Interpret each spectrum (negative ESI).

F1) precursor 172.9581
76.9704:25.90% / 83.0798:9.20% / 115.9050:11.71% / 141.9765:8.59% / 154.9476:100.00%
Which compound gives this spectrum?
Likely inorganic or metal-containing ion. Elutes at 577 s. Energy setting: 77.

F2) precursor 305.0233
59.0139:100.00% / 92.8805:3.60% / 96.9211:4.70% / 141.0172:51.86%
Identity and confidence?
Likely salt cluster ion: C8H12O8Na3-. This scan alone may not settle the call. Elutes at 578 s. Energy setting: 77.

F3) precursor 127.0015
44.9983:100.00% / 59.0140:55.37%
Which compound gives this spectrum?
Likely salt cluster ion: C3H4O4Na-. This scan alone may not settle the call. Elutes at 582 s. Energy setting: 77.

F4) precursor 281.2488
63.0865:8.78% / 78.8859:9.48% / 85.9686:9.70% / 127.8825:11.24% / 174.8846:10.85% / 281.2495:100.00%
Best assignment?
Composition C18H33O2-; not identified further. Elutes at 577 s. Energy setting: 77.

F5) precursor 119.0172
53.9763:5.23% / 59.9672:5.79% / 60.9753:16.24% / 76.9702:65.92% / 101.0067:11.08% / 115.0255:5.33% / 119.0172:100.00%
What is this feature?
Best ion formula, uncertain: C4H7O2S-. Class: Sulfonyls. Elutes at 579 s. Energy setting: 77.
Peak assignments: 60.9753: CHOS- (loss of C3H6O) | 76.9702: CHO2S- (loss of C3H6) | 101.0067: C4H5OS- (loss of H2O) | 119.0172: precursor

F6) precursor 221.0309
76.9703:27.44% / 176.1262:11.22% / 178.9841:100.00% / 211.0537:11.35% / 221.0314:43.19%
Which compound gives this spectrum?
Likely inorganic or metal-containing ion. Elutes at 578 s. Energy setting: 77.

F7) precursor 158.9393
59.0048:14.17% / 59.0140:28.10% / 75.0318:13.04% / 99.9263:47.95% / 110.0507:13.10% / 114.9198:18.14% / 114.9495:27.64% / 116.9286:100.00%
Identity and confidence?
Likely inorganic or metal-containing ion. Elutes at 578 s. Energy setting: 77.

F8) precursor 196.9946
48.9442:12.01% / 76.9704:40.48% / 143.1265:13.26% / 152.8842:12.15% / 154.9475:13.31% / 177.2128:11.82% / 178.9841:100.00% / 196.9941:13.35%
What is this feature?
Likely inorganic or metal-containing ion. Elutes at 580 s. Energy setting: 77.

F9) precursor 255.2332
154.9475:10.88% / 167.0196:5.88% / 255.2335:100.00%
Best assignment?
Composition C16H31O2-; not identified further. This scan alone may not settle the call. Elutes at 579 s. Energy setting: 77.

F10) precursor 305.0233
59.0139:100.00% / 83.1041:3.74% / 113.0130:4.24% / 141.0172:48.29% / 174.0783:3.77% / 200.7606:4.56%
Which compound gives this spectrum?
Likely salt cluster ion: C8H12O8Na3-. This scan alone may not settle the call. Elutes at 581 s. Energy setting: 77.

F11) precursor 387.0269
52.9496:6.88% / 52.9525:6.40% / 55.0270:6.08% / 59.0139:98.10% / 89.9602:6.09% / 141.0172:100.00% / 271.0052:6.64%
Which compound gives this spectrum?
Likely salt cluster ion: C10H15O10Na4-. This scan alone may not settle the call. Elutes at 579 s. Energy setting: 77.

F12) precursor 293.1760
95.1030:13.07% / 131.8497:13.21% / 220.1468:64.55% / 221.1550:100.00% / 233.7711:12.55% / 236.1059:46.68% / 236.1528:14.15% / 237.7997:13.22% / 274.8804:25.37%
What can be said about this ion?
Tentative formulas, best first: C17H25O4- 0.83. Elutes at 578 s. Energy setting: 77.

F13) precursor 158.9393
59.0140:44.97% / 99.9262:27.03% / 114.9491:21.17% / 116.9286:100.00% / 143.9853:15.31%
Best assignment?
Likely inorganic or metal-containing ion. Elutes at 581 s. Energy setting: 77.

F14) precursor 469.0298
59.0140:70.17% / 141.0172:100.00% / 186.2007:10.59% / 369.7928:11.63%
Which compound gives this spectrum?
Likely salt cluster ion: C12H18O12Na5-. Elutes at 580 s. Energy setting: 77.

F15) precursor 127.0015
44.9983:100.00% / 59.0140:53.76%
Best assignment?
Likely salt cluster ion: C3H4O4Na-. This scan alone may not settle the call. Elutes at 579 s. Energy setting: 77.

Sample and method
Organism: Escherichia coli
MS platform: Thermo Orbitrap Exploris 240
Dose: 4x MIC
Strain: clinical isolate
Time: 4 h
Material: bacterial cell pellet
Title: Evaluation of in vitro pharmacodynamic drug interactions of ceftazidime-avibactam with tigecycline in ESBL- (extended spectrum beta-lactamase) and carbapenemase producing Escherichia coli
